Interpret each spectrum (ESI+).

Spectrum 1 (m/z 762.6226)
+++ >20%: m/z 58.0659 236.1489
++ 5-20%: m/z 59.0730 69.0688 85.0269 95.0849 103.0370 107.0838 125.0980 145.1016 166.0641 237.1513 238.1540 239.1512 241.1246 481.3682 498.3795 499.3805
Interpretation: Low-mass fragments fit 145.1016 C11H13+, 95.0849 C7H11+, 58.0659 C3H8N+. RT 696 s.

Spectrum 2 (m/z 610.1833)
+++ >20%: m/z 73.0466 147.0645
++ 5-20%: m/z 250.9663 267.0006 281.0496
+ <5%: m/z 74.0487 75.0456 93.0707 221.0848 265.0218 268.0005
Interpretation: Likely siloxane background ion. RT 697 s.

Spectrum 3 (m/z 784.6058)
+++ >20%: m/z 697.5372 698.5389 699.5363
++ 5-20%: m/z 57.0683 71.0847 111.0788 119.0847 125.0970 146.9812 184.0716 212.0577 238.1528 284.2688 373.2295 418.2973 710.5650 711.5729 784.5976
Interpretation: Low-mass fragments fit 119.0847 C9H11+, 71.0847 C5H11+. RT 697 s.

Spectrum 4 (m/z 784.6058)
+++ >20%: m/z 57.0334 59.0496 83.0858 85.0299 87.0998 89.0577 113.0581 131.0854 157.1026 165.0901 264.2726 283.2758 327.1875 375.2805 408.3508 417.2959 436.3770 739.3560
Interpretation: Low-mass fragments fit 131.0854 C10H11+, 83.0858 C6H11+, 59.0496 C3H7O+, 57.0334 C3H5O+. RT 697 s.

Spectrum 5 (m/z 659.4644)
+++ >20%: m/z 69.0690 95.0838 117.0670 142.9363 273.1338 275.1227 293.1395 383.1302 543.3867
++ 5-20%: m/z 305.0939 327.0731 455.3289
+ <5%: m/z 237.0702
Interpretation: Tentative composition C36H68O8P+. RT 698 s.

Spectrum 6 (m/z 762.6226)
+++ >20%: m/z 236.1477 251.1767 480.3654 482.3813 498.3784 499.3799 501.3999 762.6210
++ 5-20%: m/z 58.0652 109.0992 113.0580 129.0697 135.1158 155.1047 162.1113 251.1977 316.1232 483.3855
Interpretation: Low-mass fragments fit 135.1158 C10H15+, 129.0697 C10H9+, 58.0652 C3H8N+. RT 699 s.

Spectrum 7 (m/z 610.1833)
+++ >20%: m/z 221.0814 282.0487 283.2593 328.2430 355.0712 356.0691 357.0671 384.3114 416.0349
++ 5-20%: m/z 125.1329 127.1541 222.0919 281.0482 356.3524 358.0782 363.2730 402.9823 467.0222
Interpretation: Likely siloxane background ion. This scan alone may not settle the call. RT 700 s.

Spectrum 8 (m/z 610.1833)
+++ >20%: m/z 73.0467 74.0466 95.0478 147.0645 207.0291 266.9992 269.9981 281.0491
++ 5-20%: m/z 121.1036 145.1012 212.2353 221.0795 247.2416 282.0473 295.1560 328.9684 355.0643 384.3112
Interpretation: Likely siloxane background ion. This scan alone may not settle the call. RT 700 s.

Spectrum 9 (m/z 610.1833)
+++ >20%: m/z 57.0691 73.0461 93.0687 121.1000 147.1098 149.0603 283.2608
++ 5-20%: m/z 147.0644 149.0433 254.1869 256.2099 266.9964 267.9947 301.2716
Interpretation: Likely siloxane background ion. This scan alone may not settle the call. RT 700 s.

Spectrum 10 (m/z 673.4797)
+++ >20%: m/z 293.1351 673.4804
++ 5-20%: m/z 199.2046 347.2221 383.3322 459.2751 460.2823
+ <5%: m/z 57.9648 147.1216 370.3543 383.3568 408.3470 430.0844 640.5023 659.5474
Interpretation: Candidate ion formulas, none certain: C39H65N2O7+ 0.21. RT 700 s.

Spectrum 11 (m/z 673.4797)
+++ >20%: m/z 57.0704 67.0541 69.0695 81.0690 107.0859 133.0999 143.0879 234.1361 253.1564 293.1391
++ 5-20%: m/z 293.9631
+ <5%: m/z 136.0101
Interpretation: Candidate ion formulas, none certain: C34H70N2NaO7S+ 0.15. Low-mass fragments fit 107.0859 C8H11+, 81.0690 C6H9+, 69.0695 C5H9+, 67.0541 C5H7+, 57.0704 C4H9+. RT 701 s.

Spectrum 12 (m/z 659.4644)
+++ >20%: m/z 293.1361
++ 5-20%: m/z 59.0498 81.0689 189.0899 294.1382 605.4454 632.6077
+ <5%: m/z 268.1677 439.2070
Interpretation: Low-mass fragments fit 81.0689 C6H9+, 59.0498 C3H7O+. RT 701 s.

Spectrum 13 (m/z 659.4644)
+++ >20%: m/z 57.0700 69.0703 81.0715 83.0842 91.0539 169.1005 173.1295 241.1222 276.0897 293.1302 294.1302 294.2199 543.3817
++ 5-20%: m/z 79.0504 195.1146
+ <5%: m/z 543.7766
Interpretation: Low-mass fragments fit 169.1005 C13H13+, 91.0539 C7H7+, 69.0703 C5H9+, 57.0700 C4H9+. RT 701 s.

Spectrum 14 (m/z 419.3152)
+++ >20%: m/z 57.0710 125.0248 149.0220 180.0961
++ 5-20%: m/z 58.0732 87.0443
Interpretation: Ion C26H43O4+, likely [M+H]+ of C26H42O4; structure open. RT 701 s.

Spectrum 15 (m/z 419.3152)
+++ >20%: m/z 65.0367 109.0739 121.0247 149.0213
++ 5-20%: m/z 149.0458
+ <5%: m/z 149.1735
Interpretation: Composition C26H43O4+; not identified further. This scan alone may not settle the call. Some main peaks are unassigned, so the spectrum may be mixed. RT 702 s.

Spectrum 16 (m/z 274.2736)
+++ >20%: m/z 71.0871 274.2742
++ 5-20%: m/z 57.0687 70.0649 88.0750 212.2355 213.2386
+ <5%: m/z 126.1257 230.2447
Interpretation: Ion C16H36NO2+, likely [M+H]+ of C16H35NO2; structure open. RT 702 s.

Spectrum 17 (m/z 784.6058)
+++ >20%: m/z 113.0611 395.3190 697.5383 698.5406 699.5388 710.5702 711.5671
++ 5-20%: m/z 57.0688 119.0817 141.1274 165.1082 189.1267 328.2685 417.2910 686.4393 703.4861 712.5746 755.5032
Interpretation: Low-mass fragments fit 141.1274 C9H17O+, 119.0817 C4H11N2O2+. RT 703 s.

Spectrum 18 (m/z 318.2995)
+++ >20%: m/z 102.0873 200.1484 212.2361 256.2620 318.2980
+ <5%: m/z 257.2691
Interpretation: Ion C18H40NO3+, likely [M+H]+ of C18H39NO3; structure open. Class: Organonitrogen compounds. RT 703 s.
Peak formulas, by exact mass: m/z 212.2361 C14H30N+ (loss of C4H10O3) | m/z 256.2620 C16H34NO+ (loss of C2H6O2) | m/z 318.2980 precursor

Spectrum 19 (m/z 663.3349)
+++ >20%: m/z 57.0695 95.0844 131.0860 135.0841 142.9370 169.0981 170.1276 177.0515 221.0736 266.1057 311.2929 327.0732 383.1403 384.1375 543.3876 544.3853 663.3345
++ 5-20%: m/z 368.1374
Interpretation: Low-mass fragments fit 131.0860 C10H11+, 57.0695 C4H9+. RT 703 s.

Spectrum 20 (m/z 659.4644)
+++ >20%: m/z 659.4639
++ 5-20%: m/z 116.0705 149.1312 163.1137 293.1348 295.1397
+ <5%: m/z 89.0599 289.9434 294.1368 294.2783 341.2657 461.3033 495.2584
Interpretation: Low-mass fragments fit 116.0705 C5H10NO2+, 89.0599 C4H9O2+. RT 704 s.

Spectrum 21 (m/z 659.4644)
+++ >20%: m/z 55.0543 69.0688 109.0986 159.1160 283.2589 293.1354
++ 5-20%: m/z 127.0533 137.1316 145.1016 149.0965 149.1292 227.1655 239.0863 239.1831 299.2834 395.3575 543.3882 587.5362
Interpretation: Low-mass fragments fit 159.1160 C12H15+, 149.0965 C10H13O+, 145.1016 C11H13+, 137.1316 C10H17+, 127.0533 C10H7+, 55.0543 C4H7+. RT 704 s.

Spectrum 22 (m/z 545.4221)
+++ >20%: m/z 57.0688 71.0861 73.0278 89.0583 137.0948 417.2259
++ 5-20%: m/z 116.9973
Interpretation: Low-mass fragments fit 73.0278 C3H5O2+, 71.0861 C5H11+. RT 704 s.

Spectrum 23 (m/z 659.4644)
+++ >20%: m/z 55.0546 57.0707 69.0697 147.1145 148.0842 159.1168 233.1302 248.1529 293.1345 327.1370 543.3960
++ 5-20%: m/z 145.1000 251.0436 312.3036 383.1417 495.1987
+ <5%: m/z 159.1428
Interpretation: Low-mass fragments fit 159.1168 C12H15+, 69.0697 C5H9+, 57.0707 C4H9+, 55.0546 C4H7+. RT 705 s.

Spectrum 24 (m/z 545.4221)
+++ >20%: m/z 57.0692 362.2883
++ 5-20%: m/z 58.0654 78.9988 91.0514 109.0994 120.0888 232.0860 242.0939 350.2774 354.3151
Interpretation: Low-mass fragments fit 58.0654 C3H8N+, 57.0692 C4H9+. RT 706 s.

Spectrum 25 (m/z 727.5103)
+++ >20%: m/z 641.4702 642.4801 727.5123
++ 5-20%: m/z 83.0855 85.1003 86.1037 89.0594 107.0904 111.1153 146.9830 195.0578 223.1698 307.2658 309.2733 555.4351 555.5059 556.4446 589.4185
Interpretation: Low-mass fragments fit 89.0594 C4H9O2+, 85.1003 C6H13+, 83.0855 C6H11+. RT 706 s.

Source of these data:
Organism or sample type: Tunicata
MS platform: 6545 Q-TOF LC/MS
Preparation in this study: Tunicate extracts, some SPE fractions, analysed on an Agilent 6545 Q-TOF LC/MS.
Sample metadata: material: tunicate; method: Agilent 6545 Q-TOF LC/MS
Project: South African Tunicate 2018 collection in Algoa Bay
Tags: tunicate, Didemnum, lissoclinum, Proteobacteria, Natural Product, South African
